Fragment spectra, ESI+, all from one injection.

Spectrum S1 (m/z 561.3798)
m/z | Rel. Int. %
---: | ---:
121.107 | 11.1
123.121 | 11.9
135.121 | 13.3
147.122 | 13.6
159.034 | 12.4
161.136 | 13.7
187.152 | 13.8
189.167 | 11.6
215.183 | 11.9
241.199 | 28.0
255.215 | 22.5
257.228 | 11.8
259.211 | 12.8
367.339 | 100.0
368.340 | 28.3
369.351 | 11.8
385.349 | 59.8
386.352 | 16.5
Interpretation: Composition C33H53O7+; not identified further. This ion alone may not settle the call. Retention 6.9 min.

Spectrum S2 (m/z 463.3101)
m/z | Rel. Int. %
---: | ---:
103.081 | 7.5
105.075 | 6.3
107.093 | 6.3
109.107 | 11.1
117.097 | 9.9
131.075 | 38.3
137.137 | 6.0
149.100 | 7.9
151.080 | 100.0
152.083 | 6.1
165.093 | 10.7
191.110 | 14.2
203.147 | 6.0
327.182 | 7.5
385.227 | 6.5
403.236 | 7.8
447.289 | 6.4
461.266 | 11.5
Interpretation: Ion formula probably C27H43O6+. This spectrum alone may not be enough to confirm it. Some main peaks are unassigned, so the spectrum may be mixed. Retention 7.1 min.

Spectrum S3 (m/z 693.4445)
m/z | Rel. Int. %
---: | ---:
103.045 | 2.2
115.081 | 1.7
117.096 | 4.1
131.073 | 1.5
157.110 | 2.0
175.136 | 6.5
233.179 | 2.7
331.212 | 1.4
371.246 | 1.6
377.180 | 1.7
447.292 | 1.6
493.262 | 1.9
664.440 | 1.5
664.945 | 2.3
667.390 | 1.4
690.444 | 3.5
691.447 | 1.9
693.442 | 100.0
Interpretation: No annotation. Retention 7.7 min.

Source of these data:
Sample origin: Mus musculus
MS platform: impact
Method: LC-MS C18 positive ESI, maXis Impact
Material: feces
Extract: 50% methanol
Treatment: uninfected control
Time: day 21 post-infection
Latitude and longitude as deposited: 32.84 N, 117.26 W
Infection phase: post
Health: healthy
